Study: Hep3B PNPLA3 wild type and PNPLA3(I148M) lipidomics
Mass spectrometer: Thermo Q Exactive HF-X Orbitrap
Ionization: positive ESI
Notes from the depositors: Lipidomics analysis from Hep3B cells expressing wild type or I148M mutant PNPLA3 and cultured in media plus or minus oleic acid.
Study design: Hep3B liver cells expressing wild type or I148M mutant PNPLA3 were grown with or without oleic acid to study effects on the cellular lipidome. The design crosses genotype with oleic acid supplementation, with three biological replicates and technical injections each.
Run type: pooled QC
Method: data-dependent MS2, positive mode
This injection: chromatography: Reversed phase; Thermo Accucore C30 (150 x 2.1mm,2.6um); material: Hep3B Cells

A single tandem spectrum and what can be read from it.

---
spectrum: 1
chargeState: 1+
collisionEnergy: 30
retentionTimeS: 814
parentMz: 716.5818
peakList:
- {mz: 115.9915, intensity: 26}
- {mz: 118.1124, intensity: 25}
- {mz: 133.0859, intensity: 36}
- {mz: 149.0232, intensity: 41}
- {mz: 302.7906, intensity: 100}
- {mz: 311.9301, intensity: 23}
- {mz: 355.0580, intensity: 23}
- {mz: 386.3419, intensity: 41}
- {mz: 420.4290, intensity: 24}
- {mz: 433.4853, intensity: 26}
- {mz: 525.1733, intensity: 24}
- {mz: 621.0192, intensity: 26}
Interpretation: No confident formula. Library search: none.
